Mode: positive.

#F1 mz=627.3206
- 60-100%: 150.0915 [C9H12NO+]; 275.1750 [C16H23N2O2+]
- 25-60%: 293.1855 [C16H25N2O3+]; 166.0685 [C9H12NS+]; 126.0915 [C7H12NO+]
- 5-25%: 168.1018 [C9H14NO2+]; 335.1427; 168.0482 [C8H10NOS+]; 210.0589 [C10H12NO2S+]; 233.1649 [C14H21N2O+]; 180.1023 [C10H14NO2+]; 108.0806 [C7H10N+]; 291.1518 [C16H23N2OS+]
- 0-5%: 275.1469 [C17H23OS+]; 276.1796
Annotation: Ion formula probably C33H47N4O6S+. Confidence 0.81. Eluted at 4.6 min.

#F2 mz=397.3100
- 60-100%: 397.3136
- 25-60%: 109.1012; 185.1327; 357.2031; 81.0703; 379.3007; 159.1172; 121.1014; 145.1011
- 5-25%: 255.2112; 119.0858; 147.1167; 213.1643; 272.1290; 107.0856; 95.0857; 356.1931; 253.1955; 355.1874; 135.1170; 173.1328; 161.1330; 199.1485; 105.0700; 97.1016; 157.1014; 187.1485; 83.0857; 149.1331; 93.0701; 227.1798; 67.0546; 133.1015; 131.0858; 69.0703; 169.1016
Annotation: Neutral losses: H2O to 379.3007. Small ions: 173.1328 C13H17+, 169.1016 C13H13+, 161.1330 C12H17+, 159.1172 C12H15+, 157.1014 C12H13+, 149.1331 C11H17+, 147.1167 C11H15+, 145.1011 C11H13+, 135.1170 C10H15+, 133.1015 C10H13+, 131.0858 C10H11+, 121.1014 C9H13+, 119.0858 C9H11+, 109.1012 C8H13+, 107.0856 C8H11+, 105.0700 C8H9+, 97.1016 C7H13+, 95.0857 C7H11+, 93.0701 C7H9+, 83.0857 C6H11+, 81.0703 C6H9+, 69.0703 C5H9+, 67.0546 C5H7+. Formula: undetermined. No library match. Eluted at 4.6 min.

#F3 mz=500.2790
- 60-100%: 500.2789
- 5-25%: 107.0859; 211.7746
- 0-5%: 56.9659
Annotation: Ion formula C27H43NNaO4S+; adduct and structure open. Another ion of the same compound would help confirm this. Eluted at 4.7 min.

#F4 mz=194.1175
- 60-100%: 194.1177 [precursor]; 135.0441 [C8H7O2+ loss of C3H9N]
- 5-25%: 58.0656 [C3H8N+]; 147.1171; 71.9522; 130.9889; 112.9784; 148.1200
- 0-5%: 111.9684; 93.0700 [C7H9+]; 119.0857 [C9H11+ loss of C2H5NO2]; 107.0491 [C7H7O+ loss of C4H9NO]; 105.0700 [C8H9+ loss of C3H7NO2]
Annotation: Ion C11H16NO2+, likely [M]+ of C11H16NO2; structure open. Confidence 0.78. Eluted at 4.7 min.
Structure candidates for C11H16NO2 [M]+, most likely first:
  (4-carboxyphenyl)methyl-trimethylazanium, C[N+](C)(C)Cc1ccc(C(=O)O)cc1: 48%
  (3-carboxyphenyl)methyl-trimethylazanium, C[N+](C)(C)Cc1cccc(C(=O)O)c1: 3%
  none of these: 49%

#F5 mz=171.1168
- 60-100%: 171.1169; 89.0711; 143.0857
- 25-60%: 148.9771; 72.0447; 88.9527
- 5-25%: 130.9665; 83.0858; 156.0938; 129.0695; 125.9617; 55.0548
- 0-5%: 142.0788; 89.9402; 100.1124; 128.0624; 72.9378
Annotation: Ion formula C13H15+; adduct and structure open. A better scan would help confirm this. Eluted at 4.7 min.

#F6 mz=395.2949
- 60-100%: 395.2943 [precursor]
- 25-60%: 355.1884
- 5-25%: 109.1012 [C8H13+]; 81.0702 [C6H9+]; 95.0857 [C7H11+]; 159.1167 [C12H15+]; 119.0858 [C9H11+]; 133.1013 [C10H13+]; 211.1488 [C16H19+]; 93.0701 [C7H9+]; 107.0859 [C8H11+]; 121.1015 [C9H13+]; 377.2848 [C27H37O+ loss of H2O]; 253.1957 [C19H25+]; 147.1173 [C11H15+]; 105.0700 [C8H9+]; 67.0547 [C5H7+]; 197.1326 [C15H17+]; 183.1169 [C14H15+]; 173.1315; 171.1170 [C13H15+]; 163.1487 [C12H19+]; 83.0859 [C6H11+]; 91.9117; 286.7709; 145.1008 [C11H13+]; 185.1320 [C14H17+]; 69.0703 [C5H9+]; 242.1722; 111.0794
Annotation: Ion formula C27H39O2+; adduct and structure open. Confidence 0.93. Eluted at 4.7 min.
Structure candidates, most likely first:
  Calcipotriol, C=C1C(=CC=C2CCCC3(C)C2CCC3C(C)C=CC(O)C2CC2)CC(O)CC1O as [M+H-H2O]+: 15%
  CC1=C(CCC(C)CO)OC2CC3C4CCC5CC(O)CCC5(C)C4CC(=O)C3(C)C12 as [M+H-2H2O]+: 5%
  none of these: 80%

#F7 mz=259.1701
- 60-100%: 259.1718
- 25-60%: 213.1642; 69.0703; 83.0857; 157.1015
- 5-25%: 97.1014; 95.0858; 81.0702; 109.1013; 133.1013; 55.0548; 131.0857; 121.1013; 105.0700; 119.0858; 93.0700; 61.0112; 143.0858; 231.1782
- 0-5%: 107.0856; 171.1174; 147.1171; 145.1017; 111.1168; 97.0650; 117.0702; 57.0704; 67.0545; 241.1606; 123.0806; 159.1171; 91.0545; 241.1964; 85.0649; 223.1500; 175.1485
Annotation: Neutral losses: CH2O2 to 213.1642. Formula candidates: C17H23O2+, score 0.87. If C17H23O2+: assigned ions: 213.1642 C16H21+, 175.1485 C13H19+, 171.1174 C13H15+, 159.1171 C12H15+, 157.1015 C12H13+, 147.1171 C11H15+, 145.1017 C11H13+, 143.0858 C11H11+, 133.1013 C10H13+, 131.0857 C10H11+, 123.0806 C8H11O+, 121.1013 C9H13+, 119.0858 C9H11+, 117.0702 C9H9+, 111.1168 C8H15+, 109.1013 C8H13+, 107.0856 C8H11+, 105.0700 C8H9+, 97.1014 C7H13+, 97.0650 C6H9O+, 95.0858 C7H11+, 93.0700 C7H9+, 91.0545 C7H7+, 85.0649 C5H9O+, 83.0857 C6H11+, 81.0702 C6H9+, 69.0703 C5H9+, 67.0545 C5H7+, 57.0704 C4H9+, 55.0548 C4H7+. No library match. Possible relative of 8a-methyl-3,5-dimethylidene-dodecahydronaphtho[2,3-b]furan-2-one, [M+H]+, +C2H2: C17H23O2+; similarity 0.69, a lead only. Eluted at 4.7 min.

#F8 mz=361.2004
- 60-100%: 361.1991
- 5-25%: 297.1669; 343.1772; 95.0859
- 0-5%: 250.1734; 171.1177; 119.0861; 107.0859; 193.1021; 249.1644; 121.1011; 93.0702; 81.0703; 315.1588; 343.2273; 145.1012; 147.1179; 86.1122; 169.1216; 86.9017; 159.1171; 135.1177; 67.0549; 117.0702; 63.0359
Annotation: Neutral losses: C2H6O to 315.1588. Small ions: 171.1177 C13H15+, 159.1171 C12H15+, 145.1012 C11H13+, 135.1177 C10H15+, 121.1011 C9H13+, 119.0861 C9H11+, 117.0702 C9H9+, 107.0859 C8H11+, 95.0859 C7H11+, 93.0702 C7H9+, 81.0703 C6H9+, 67.0549 C5H7+. Formula: undetermined. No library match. Eluted at 4.7 min.

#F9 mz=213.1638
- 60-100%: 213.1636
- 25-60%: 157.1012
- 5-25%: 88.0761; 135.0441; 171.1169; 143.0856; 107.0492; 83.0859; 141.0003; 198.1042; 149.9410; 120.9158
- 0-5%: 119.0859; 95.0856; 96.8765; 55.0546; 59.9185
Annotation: Ion formula C16H21+; adduct and structure open. A better scan would help confirm this. Eluted at 4.7 min.

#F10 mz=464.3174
- 60-100%: 75.0266 [C3H7S+]
- 25-60%: 428.2985 [C27H42NOS+ loss of 2 H2O]; 92.0530 [C3H10NS+]; 337.2525 [C24H33O+]
- 5-25%: 174.0949 [C8H16NOS+]; 319.2422 [C24H31+]; 227.1793 [C17H23+]; 446.3084 [C27H44NO2S+ loss of H2O]; 213.1645 [C16H21+]; 95.0856 [C7H11+]; 147.1169 [C11H15+]; 159.1171 [C12H15+]; 429.3025; 109.1013 [C8H13+]; 119.0859 [C9H11+]
Annotation: [M+H-H2O]+ of C27H47NO4S; best candidate, uncertain: CSCCNC(=O)CCC(C)C1CCC2C3C(O)CC4CC(O)CCC4(C)C3CC(O)C12C. Confidence 0.58. Eluted at 4.7 min.
Structure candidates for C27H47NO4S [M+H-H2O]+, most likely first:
  CSCCNC(=O)CCC(C)C1CCC2C3C(O)CC4CC(O)CCC4(C)C3CC(O)C12C: 58%
  CSCCNC(=O)CCC(C)C1CCC2C3C(O)C(O)C4CC(O)CCC4(C)C3CCC12C: 9%
  none of these: 33%

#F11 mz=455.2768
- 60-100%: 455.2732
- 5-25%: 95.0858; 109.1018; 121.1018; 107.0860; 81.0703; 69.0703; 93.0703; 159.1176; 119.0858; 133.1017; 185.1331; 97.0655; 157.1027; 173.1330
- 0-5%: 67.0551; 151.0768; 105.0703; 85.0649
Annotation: Formula candidates: C21H44O8P+, score 0.63; C28H39O5+, score 0.11. Top candidate: [M+H]+ of C21H43O8P. If C21H44O8P+: peaks explained: 185.1331 C14H17+, 173.1330 C13H17+, 159.1176 C12H15+, 133.1017 C10H13+, 121.1018 C9H13+, 119.0858 C9H11+, 109.1018 C8H13+, 107.0860 C8H11+, 105.0703 C8H9+, 97.0655 C6H9O+, 95.0858 C7H11+, 93.0703 C7H9+, 85.0649 C5H9O+, 81.0703 C6H9+, 69.0703 C5H9+, 67.0551 C5H7+. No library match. Eluted at 4.7 min.

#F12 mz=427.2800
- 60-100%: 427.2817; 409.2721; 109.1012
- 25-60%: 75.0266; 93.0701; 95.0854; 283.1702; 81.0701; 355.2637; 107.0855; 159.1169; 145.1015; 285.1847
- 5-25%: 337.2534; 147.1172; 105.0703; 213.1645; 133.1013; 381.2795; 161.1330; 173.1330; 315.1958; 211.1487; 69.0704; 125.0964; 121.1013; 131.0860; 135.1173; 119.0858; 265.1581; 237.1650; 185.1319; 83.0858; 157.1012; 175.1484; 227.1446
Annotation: Small ions: 173.1330 C13H17+, 161.1330 C12H17+, 159.1169 C12H15+, 157.1012 C12H13+, 147.1172 C11H15+, 145.1015 C11H13+, 135.1173 C10H15+, 133.1013 C10H13+, 131.0860 C10H11+, 125.0964 C8H13O+, 121.1013 C9H13+, 119.0858 C9H11+, 109.1012 C8H13+, 107.0855 C8H11+, 105.0703 C8H9+, 95.0854 C7H11+, 93.0701 C7H9+, 83.0858 C6H11+, 81.0701 C6H9+, 69.0704 C5H9+. Formula: undetermined. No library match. Eluted at 4.7 min.

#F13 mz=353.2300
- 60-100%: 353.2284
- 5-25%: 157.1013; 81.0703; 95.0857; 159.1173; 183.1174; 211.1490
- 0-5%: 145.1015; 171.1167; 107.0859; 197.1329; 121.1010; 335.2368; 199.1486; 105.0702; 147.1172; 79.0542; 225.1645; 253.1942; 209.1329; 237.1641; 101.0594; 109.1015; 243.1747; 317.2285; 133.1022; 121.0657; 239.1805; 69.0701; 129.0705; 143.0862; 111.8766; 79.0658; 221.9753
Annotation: Small ions: 171.1167 C13H15+, 159.1173 C12H15+, 157.1013 C12H13+, 147.1172 C11H15+, 145.1015 C11H13+, 143.0862 C11H11+, 129.0705 C10H9+, 121.1010 C9H13+, 121.0657 C8H9O+, 109.1015 C8H13+, 107.0859 C8H11+, 105.0702 C8H9+, 95.0857 C7H11+, 81.0703 C6H9+, 79.0542 C6H7+, 69.0701 C5H9+. Formula candidates: C24H33S+, score 0.24. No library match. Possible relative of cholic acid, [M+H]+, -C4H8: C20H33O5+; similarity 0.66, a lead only. Eluted at 4.8 min.

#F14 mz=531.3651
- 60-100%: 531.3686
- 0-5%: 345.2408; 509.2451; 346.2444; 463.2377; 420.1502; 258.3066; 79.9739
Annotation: Ion formula probably C30H52NaO6+. Eluted at 4.8 min.

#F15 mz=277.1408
- 60-100%: 277.1410 [precursor]
- 5-25%: 121.1014 [C9H13+]; 231.1749; 93.0702 [C7H9+]; 123.0807 [C8H11O+]; 107.0856 [C8H11+]; 95.0856 [C7H11+]; 81.0701 [C6H9+]; 119.0860 [C9H11+]; 135.1171 [C10H15+]; 79.0545 [C6H7+]
- 0-5%: 213.1640; 67.0547 [C5H7+]; 109.0648 [C7H9O+]; 97.0651 [C6H9O+]; 109.1014 [C8H13+]; 161.1329 [C12H17+]; 147.1173 [C11H15+]; 149.1327 [C11H17+]; 83.0859 [C6H11+]; 259.1723; 133.1016 [C10H13+]; 161.0970 [C11H13O+]; 163.1482 [C12H19+]; 145.1011 [C11H13+]; 105.0697 [C8H9+]; 71.0857 [C5H11+]; 149.0962 [C10H13O+]; 167.1080; 173.1321 [C13H17+]; 159.1717; 111.0811 [C7H11O+]; 265.1041; 69.0702 [C5H9+]; 99.0807 [C6H11O+]; 232.1795
Annotation: Ion C14H22NaO4+, likely [M+Na]+ of C14H22O4; structure open. Confidence 0.79. Eluted at 4.8 min.

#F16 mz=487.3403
- 60-100%: 487.3400 [precursor]
- 5-25%: 119.0858 [C9H11+]; 95.0855 [C7H11+]; 189.1647 [C14H21+]; 135.1169 [C10H15+]; 121.1013 [C9H13+]; 109.1013 [C8H13+]; 107.0861 [C8H11+]; 123.1164 [C9H15+]; 93.0702 [C7H9+]; 233.1536 [C15H21O2+]; 396.3277; 163.1490 [C12H19+]; 159.1168 [C12H15+]; 149.1332 [C11H17+]; 323.1931
- 0-5%: 456.2838; 187.1480 [C14H19+]; 182.9953; 218.0392; 161.1314; 141.0905 [C8H13O2+]; 167.1063 [C10H15O2+]; 201.1275 [C14H17O+]; 87.1078
Annotation: Ion formula probably C30H47O5+. Confidence 0.59. Eluted at 4.8 min.
Structure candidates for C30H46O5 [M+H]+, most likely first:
  Quinovic acid, CC1CCC2(C(=O)O)CCC3(C(=O)O)C(=CCC4C5(C)CCC(O)C(C)(C)C5CCC43C)C2C1C: 13%
  none of these: 87%

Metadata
Species: Rattus norvegicus
Instrument: Q Exactive
Preparation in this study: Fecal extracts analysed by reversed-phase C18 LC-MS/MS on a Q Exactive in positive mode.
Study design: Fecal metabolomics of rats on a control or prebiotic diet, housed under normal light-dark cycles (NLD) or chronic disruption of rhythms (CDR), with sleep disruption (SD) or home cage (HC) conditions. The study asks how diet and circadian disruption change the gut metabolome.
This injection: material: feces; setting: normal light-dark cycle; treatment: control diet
Dataset: ONR Primary - Rat - fecal
